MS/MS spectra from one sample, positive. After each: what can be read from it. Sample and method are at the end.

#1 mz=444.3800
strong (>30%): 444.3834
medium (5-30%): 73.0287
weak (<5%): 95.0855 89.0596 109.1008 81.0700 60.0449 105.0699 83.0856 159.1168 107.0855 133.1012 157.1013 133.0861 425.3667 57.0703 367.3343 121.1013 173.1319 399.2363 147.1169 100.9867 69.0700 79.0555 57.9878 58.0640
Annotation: Small ions: 173.1319 C13H17+, 159.1168 C12H15+, 157.1013 C12H13+, 147.1169 C11H15+, 109.1008 C8H13+, 107.0855 C8H11+, 105.0699 C8H9+, 95.0855 C7H11+, 89.0596 C4H9O2+, 83.0856 C6H11+, 81.0700 C6H9+, 73.0287 C3H5O2+, 69.0700 C5H9+, 60.0449 C2H6NO+, 57.0703 C4H9+. Possible markers: 89.0596 (polyethylene glycol unit). Observed at 434 s.

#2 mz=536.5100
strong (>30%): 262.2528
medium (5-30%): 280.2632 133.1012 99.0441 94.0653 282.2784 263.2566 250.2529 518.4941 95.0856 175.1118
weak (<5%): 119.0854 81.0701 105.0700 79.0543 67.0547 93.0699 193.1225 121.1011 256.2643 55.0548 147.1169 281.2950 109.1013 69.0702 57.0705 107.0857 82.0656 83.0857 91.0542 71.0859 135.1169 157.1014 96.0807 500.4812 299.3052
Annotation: Small ions: 95.0856 C7H11+, 94.0653 C6H8N+. Observed at 433 s.

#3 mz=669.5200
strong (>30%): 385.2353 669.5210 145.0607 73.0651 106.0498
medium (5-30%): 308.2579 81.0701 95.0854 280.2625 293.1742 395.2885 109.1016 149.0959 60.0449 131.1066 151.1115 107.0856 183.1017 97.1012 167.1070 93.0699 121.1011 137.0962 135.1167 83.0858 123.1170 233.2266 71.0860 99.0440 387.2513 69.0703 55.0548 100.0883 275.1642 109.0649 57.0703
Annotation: Small ions: 145.0607 C5H9N2O3+, 123.1170 C9H15+, 109.1016 C8H13+, 107.0856 C8H11+, 106.0498 C3H8NO3+, 97.1012 C7H13+, 95.0854 C7H11+, 93.0699 C7H9+, 83.0858 C6H11+, 81.0701 C6H9+, 73.0651 C4H9O+, 71.0860 C5H11+, 69.0703 C5H9+, 60.0449 C2H6NO+, 57.0703 C4H9+, 55.0548 C4H7+. Observed at 434 s.

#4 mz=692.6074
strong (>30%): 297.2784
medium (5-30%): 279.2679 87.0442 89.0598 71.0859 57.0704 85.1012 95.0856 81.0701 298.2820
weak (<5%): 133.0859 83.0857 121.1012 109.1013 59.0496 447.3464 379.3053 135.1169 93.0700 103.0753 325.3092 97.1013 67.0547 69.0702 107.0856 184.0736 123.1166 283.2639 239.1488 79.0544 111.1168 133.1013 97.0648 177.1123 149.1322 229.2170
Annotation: Tentative formulas, best first: C39H82NO8+, score 0.29. Small ions: 95.0856 C7H11+, 89.0598 C4H9O2+, 87.0442 C4H7O2+, 85.1012 C6H13+, 81.0701 C6H9+, 71.0859 C5H11+, 57.0704 C4H9+. Observed at 430 s.

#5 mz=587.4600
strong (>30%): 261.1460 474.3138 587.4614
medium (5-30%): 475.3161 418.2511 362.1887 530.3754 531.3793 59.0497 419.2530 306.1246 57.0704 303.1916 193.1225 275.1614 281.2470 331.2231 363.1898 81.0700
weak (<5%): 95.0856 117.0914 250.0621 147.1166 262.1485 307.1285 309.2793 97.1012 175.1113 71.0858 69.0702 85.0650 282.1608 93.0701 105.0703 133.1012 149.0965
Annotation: Small ions: 81.0700 C6H9+, 59.0497 C3H7O+, 57.0704 C4H9+. Observed at 425 s.

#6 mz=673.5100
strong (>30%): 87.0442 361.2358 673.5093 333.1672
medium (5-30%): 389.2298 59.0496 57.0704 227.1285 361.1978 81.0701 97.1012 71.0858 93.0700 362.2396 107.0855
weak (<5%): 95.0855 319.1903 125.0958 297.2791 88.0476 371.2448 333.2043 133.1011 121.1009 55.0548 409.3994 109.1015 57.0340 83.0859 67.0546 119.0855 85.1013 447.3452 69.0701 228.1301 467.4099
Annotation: Small ions: 107.0855 C8H11+, 97.1012 C7H13+, 93.0700 C7H9+, 87.0442 C4H7O2+, 81.0701 C6H9+, 71.0858 C5H11+, 59.0496 C3H7O+, 57.0704 C4H9+. Observed at 433 s.

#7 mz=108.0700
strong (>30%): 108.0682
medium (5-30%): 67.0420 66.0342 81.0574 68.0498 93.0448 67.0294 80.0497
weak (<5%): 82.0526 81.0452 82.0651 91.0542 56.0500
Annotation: Small ions: 93.0448 C5H5N2+, 81.0452 C4H5N2+, 80.0497 C5H6N+, 68.0498 C4H6N+, 67.0294 C3H3N2+, 66.0342 C4H4N+. Observed at 431 s.

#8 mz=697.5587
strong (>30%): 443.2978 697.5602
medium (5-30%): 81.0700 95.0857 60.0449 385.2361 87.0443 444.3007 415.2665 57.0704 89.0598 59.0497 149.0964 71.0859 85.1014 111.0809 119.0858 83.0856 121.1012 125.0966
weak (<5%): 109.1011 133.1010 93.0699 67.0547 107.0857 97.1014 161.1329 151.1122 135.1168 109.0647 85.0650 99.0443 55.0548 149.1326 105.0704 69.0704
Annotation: Small ions: 149.0964 C10H13O+, 125.0966 C8H13O+, 119.0858 C9H11+, 111.0809 C7H11O+, 95.0857 C7H11+, 89.0598 C4H9O2+, 87.0443 C4H7O2+, 85.1014 C6H13+, 83.0856 C6H11+, 81.0700 C6H9+, 71.0859 C5H11+, 60.0449 C2H6NO+, 59.0497 C3H7O+, 57.0704 C4H9+. Observed at 431 s.

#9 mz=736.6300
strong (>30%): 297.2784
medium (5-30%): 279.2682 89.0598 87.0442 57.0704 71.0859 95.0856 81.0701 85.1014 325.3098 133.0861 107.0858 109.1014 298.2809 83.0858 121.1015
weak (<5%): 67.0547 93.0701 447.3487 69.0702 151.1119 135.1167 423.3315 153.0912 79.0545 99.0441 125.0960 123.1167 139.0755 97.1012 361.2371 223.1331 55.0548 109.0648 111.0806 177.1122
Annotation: Tentative formulas, best first: C41H86NO9+, score 0.43. Small ions: 109.1014 C8H13+, 107.0858 C8H11+, 95.0856 C7H11+, 89.0598 C4H9O2+, 87.0442 C4H7O2+, 85.1014 C6H13+, 83.0858 C6H11+, 81.0701 C6H9+, 71.0859 C5H11+, 57.0704 C4H9+. Possible markers: 89.0598 (polyethylene glycol unit). Observed at 428 s.

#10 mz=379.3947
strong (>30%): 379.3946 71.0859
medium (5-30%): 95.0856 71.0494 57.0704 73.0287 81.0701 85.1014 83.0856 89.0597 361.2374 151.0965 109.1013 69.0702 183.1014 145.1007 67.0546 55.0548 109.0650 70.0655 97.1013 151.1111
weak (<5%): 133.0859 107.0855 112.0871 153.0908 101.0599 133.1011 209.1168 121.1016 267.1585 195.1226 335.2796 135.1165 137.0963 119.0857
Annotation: Small ions: 145.1007 C11H13+, 137.0963 C9H13O+, 119.0857 C9H11+, 109.1013 C8H13+, 109.0650 C7H9O+, 107.0855 C8H11+, 101.0599 C5H9O2+, 97.1013 C7H13+, 95.0856 C7H11+, 89.0597 C4H9O2+, 85.1014 C6H13+, 83.0856 C6H11+, 81.0701 C6H9+, 73.0287 C3H5O2+, 71.0859 C5H11+, 71.0494 C4H7O+, 70.0655 C4H8N+, 69.0702 C5H9+, 67.0546 C5H7+, 57.0704 C4H9+, 55.0548 C4H7+. Possible markers: 89.0597 (polyethylene glycol unit), 70.0655 (proline immonium). Observed at 433 s.

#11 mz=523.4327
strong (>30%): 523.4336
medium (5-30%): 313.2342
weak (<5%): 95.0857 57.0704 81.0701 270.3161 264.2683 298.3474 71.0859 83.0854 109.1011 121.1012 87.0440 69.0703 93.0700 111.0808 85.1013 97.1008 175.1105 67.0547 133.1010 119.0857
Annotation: Small ions: 119.0857 C9H11+, 111.0808 C7H11O+, 109.1011 C8H13+, 97.1008 C7H13+, 95.0857 C7H11+, 93.0700 C7H9+, 87.0440 C4H7O2+, 85.1013 C6H13+, 83.0854 C6H11+, 81.0701 C6H9+, 71.0859 C5H11+, 69.0703 C5H9+, 67.0547 C5H7+, 57.0704 C4H9+. Observed at 432 s.

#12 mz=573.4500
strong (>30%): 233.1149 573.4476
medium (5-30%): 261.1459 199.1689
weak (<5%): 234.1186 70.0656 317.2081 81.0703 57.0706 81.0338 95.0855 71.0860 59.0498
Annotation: Best ion formula, uncertain: C34H62NaO5+. This ion alone may not settle the call. (p = 0.77). Observed at 429 s.
Peak assignments: m/z 573.4476 C34H62NaO5+ precursor | m/z 261.1459 C14H22NaO3+ | m/z 233.1149 C12H18NaO3+ | m/z 199.1689 C12H23O2+

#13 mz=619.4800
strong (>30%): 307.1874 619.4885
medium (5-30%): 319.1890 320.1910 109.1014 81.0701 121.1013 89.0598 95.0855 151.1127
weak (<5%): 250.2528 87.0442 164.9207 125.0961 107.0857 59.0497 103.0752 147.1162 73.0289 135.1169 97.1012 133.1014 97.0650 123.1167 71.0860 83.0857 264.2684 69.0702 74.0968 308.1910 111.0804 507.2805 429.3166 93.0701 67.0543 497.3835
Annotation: Best ion formula, uncertain: C33H68N2O6P+. This scan alone may not settle the call. Observed at 427 s.

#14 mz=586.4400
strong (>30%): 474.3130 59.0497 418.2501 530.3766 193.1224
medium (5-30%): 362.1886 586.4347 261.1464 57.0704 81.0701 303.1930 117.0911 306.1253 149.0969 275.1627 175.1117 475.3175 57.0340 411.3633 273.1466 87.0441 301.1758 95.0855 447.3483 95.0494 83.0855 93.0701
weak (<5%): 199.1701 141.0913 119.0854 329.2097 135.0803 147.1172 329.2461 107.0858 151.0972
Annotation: Best ion formula, uncertain: C36H61NO3P+. This scan alone may not settle the call. (p = 0.72). Observed at 428 s.
Peak assignments: m/z 586.4347 C36H61NO3P+ precursor | m/z 530.3766 C32H53NO3P+ loss of C4H8 | m/z 474.3130 C28H45NO3P+ | m/z 418.2501 C24H37NO3P+ | m/z 362.1886 C20H29NO3P+ | m/z 306.1253 C16H21NO3P+ | m/z 147.1172 C11H15+ | m/z 119.0854 C9H11+ | m/z 107.0858 C8H11+ | m/z 95.0855 C7H11+ | m/z 93.0701 C7H9+ | m/z 83.0855 C6H11+ | m/z 81.0701 C6H9+ | m/z 57.0704 C4H9+

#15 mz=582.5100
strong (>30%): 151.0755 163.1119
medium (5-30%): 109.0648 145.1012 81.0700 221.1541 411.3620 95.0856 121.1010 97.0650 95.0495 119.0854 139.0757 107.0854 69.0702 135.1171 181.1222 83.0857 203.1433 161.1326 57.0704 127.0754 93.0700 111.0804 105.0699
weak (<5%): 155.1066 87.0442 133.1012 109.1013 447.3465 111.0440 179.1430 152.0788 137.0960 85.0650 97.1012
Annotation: Tentative formulas, best first: C35H68NO5+, score 0.86. The first would be C35H64O5 as [M+NH4]+. Under C35H68NO5+: peaks explained: 221.1541 C14H21O2+, 203.1433 C14H19O+, 181.1222 C11H17O2+, 179.1430 C12H19O+, 163.1119 C11H15O+, 161.1326 C12H17+, 155.1066 C9H15O2+, 151.0755 C9H11O2+, 145.1012 C11H13+, 139.0757 C8H11O2+, 127.0754 C7H11O2+, 119.0854 C9H11+, 111.0804 C7H11O+, 111.0440 C6H7O2+, 109.1013 C8H13+, 109.0648 C7H9O+, 107.0854 C8H11+, 105.0699 C8H9+, 97.0650 C6H9O+, 95.0856 C7H11+, 95.0495 C6H7O+, 93.0700 C7H9+, 87.0442 C4H7O2+, 83.0857 C6H11+, 81.0700 C6H9+, 69.0702 C5H9+, 57.0704 C4H9+. Observed at 426 s.

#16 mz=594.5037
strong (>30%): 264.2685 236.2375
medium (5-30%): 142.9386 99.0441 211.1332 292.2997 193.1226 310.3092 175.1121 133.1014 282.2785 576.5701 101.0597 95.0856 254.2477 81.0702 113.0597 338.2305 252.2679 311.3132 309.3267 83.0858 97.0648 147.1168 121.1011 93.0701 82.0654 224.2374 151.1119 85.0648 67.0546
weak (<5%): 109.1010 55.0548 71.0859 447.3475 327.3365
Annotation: Small ions: 147.1168 C11H15+, 95.0856 C7H11+, 93.0701 C7H9+, 83.0858 C6H11+, 82.0654 C5H8N+, 81.0702 C6H9+, 67.0546 C5H7+. Observed at 429 s.

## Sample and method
Sample origin: Homo sapiens
Mass spectrometer: Q Exactive
Run details: extract: ethanol-water (9:1); method: C18 positive ESI, Q Exactive; clinical group: healthy; material: oral cavity
Title: Amerindians UrbanizationGradient
Accession: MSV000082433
